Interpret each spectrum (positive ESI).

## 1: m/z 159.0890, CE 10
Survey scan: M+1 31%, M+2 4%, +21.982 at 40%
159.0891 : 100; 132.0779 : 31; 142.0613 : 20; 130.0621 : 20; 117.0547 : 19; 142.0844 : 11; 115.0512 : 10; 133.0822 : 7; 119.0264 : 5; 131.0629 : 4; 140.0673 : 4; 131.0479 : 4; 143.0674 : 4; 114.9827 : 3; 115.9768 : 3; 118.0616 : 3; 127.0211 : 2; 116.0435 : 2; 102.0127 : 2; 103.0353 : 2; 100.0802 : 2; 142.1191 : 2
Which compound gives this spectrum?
Mass differences fit NH3 to 142.0613, HCN to 132.0779. Elutes at 2.2 min.

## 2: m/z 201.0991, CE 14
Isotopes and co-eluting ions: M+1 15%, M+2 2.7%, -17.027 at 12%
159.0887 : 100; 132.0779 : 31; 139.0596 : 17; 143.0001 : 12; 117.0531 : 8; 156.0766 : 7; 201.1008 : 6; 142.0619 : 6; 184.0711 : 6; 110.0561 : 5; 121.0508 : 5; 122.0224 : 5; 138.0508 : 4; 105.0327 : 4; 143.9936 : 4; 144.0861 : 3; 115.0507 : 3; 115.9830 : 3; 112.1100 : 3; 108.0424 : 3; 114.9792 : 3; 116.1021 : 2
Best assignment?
Tentative composition C5H18N2O4P+. This ion alone may not settle the call. Elutes at 2.2 min.

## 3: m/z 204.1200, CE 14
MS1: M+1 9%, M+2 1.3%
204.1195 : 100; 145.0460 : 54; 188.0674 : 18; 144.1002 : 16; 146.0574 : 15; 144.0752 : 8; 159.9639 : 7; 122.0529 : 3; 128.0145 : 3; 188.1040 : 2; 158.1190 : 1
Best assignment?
Mass differences fit C3H9N to 145.0460, C2H4O2 to 144.1002. Low-mass fragments fit 144.0752 C5H10N3O2+. Elutes at 2.2 min.

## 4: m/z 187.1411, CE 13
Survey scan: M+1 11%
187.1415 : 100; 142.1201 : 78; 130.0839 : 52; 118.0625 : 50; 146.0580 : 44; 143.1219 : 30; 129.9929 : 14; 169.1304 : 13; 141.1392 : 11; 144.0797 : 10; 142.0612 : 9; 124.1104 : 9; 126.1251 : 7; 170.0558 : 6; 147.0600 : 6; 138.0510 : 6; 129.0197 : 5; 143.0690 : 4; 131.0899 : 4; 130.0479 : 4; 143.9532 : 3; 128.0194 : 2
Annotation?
Mass differences fit H2O to 169.1304, CH3NO to 142.1201. Low-mass fragments fit 124.1104 C8H14N+. Elutes at 2.2 min.

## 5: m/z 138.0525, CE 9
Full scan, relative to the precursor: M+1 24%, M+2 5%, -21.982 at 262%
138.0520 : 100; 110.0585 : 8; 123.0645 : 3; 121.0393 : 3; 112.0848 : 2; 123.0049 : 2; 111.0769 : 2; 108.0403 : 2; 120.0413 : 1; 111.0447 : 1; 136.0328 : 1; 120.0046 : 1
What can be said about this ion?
Mass differences fit H2O to 120.0413, CO to 110.0585. Elutes at 2.3 min.

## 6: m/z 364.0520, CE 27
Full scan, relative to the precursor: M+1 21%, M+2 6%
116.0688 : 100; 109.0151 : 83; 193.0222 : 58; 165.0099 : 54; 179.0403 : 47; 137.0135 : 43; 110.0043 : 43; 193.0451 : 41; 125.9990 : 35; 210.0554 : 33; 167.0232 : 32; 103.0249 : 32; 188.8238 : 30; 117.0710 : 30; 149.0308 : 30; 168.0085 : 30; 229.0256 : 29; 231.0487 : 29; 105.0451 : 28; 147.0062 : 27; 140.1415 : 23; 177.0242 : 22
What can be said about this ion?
Low-mass fragments fit 140.1415 C9H18N+, 116.0688 C5H10NO2+. Elutes at 2.3 min.

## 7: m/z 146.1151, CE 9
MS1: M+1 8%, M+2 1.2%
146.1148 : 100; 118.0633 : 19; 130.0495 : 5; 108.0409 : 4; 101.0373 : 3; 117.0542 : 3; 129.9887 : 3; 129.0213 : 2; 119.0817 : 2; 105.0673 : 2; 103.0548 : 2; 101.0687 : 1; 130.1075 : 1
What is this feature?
Unassigned. Elutes at 2.4 min.

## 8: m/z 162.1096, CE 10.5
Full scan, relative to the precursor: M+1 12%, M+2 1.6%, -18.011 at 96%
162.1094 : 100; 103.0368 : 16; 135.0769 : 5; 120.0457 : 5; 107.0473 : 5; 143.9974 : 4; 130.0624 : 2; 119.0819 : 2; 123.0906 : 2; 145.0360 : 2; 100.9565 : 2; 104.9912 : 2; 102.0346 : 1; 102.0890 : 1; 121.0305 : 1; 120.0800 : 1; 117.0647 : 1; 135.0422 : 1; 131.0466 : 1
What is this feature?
Mass differences fit C3H9N to 103.0368. Low-mass fragments fit 117.0647 C4H9N2O2+. Elutes at 2.4 min.

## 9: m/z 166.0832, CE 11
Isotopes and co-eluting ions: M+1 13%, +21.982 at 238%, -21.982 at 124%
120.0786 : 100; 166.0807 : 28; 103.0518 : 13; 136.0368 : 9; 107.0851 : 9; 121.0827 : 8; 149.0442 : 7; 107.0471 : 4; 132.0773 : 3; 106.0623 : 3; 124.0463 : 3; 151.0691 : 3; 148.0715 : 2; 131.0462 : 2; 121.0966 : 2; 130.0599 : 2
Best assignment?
Tentative composition C7H13NNaO2+. This ion alone may not settle the call. Elutes at 2.4 min.

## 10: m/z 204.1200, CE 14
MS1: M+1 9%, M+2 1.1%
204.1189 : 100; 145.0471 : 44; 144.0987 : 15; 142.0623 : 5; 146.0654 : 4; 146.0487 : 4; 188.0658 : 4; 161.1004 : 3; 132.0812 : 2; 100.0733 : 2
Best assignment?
Mass differences fit C3H9N to 145.0471, C2H4O2 to 144.0987. Elutes at 2.4 min.

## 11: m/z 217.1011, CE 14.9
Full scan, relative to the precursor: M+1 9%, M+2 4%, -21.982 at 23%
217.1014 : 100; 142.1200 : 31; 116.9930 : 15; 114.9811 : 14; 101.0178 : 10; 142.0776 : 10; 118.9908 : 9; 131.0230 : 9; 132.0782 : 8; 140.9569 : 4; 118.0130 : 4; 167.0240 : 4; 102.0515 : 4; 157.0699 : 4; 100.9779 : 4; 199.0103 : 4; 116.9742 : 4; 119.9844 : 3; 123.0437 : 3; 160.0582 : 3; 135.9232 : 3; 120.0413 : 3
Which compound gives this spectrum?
Unassigned. Elutes at 2.5 min.

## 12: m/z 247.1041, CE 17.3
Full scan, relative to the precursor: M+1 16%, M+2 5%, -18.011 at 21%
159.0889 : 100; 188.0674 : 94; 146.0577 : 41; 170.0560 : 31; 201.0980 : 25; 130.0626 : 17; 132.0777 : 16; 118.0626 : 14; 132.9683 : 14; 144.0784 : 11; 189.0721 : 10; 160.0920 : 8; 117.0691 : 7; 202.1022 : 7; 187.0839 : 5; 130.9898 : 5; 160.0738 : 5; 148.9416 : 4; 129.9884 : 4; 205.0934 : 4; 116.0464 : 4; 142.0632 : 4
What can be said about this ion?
Mass differences fit CH2O2 to 201.0980, C5H7NO3 to 118.0626. Low-mass fragments fit 117.0691 C9H9+. Elutes at 2.5 min.

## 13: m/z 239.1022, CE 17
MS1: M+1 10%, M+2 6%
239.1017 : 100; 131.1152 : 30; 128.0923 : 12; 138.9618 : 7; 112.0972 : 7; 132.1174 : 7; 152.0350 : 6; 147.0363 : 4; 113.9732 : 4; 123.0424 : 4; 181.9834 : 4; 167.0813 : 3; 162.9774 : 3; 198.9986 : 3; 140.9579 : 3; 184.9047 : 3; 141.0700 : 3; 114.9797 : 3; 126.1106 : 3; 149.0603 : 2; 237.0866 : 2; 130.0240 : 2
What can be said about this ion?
Unknown. Elutes at 2.5 min.

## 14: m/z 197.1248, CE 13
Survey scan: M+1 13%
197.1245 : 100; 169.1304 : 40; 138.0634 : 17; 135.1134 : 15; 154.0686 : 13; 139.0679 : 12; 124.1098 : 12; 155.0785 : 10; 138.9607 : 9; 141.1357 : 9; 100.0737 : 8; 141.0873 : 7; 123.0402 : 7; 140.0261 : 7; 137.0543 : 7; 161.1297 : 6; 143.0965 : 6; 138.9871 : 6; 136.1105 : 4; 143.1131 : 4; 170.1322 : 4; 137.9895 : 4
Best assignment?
Mass differences fit CO to 169.1304, C3H6 to 155.0785. Elutes at 2.5 min.

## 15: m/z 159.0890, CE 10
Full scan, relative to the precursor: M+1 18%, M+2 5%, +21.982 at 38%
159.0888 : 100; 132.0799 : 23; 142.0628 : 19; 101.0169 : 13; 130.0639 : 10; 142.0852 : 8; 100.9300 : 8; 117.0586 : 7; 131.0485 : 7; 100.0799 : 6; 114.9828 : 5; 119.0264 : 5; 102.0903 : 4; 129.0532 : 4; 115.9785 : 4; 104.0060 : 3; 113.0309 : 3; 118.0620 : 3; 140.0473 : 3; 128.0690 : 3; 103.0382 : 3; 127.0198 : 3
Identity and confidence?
Mass differences fit NH3 to 142.0628. Low-mass fragments fit 132.0799 C9H10N+, 130.0639 C9H8N+, 103.0382 C4H7O3+. Often a marker: 130.0639 (indole methylene); isomers are possible. Elutes at 2.5 min.

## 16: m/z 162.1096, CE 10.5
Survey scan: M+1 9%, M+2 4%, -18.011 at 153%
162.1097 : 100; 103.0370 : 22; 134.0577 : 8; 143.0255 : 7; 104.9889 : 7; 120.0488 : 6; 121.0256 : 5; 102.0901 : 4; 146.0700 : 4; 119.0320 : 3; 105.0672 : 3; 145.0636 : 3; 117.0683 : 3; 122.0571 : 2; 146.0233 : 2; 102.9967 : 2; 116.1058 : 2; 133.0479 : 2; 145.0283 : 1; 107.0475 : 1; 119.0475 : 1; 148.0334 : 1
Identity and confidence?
Mass differences fit C3H9N to 103.0370. Elutes at 2.5 min.

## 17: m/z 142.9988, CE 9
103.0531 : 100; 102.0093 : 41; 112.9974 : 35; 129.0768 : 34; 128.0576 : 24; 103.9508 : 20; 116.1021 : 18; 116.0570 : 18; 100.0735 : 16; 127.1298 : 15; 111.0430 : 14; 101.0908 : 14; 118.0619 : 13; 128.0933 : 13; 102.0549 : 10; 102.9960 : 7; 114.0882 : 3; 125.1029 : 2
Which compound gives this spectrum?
Not annotated. Elutes at 2.5 min.

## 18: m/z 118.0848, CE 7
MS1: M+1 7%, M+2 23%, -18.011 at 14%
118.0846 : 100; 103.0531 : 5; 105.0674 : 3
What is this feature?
Tentative composition C5H12NO2+. This scan alone may not settle the call. Elutes at 2.6 min.

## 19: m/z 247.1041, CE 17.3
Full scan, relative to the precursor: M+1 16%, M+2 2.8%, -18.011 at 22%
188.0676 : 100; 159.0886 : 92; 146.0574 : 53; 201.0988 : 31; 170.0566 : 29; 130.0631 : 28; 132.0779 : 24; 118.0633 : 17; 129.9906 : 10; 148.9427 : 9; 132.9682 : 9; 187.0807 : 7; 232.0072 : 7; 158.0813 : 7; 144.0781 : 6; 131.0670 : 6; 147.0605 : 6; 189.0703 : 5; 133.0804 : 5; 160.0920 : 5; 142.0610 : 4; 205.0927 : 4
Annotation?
Mass differences fit CH2O2 to 201.0988, C5H7NO3 to 118.0633. Low-mass fragments fit 118.0633 C8H8N+. Elutes at 2.6 min.

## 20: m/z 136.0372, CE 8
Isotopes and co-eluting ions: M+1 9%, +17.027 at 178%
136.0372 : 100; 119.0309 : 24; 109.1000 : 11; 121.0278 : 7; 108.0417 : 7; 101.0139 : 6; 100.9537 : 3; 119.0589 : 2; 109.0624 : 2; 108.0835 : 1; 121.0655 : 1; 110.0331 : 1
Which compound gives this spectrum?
Mass differences fit CO to 108.0417. Elutes at 2.6 min.

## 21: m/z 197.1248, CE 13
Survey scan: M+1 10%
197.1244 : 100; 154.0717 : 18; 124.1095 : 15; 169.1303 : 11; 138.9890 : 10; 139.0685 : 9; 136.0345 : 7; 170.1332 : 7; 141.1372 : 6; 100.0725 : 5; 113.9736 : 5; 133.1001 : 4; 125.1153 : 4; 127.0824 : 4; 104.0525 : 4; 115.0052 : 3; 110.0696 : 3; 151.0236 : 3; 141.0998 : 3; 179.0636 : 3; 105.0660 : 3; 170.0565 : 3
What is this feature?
Mass differences fit CO to 169.1303. Low-mass fragments fit 141.1372 C8H17N2+. Elutes at 2.7 min.

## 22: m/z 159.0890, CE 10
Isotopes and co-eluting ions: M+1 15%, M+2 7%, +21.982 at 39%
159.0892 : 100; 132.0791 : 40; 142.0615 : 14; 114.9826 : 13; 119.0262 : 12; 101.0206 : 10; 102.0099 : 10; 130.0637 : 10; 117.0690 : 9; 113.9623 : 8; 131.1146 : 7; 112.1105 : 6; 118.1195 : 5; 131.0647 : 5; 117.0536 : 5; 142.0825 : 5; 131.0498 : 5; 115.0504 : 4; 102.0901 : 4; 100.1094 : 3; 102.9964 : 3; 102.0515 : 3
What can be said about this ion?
Mass differences fit NH3 to 142.0615, HCN to 132.0791. Low-mass fragments fit 132.0791 C9H10N+, 130.0637 C9H8N+, 117.0690 C9H9+, 117.0536 C5H9O3+. Often a marker: 130.0637 (indole methylene); isomers are possible. Elutes at 2.7 min.

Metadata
Organism or sample type: Homo sapiens
Acquired on: Agilent 6550 QTOF
Material: follicular fluid
Clinical group: unexplained infertility
Method: RPLC positive mode
Sample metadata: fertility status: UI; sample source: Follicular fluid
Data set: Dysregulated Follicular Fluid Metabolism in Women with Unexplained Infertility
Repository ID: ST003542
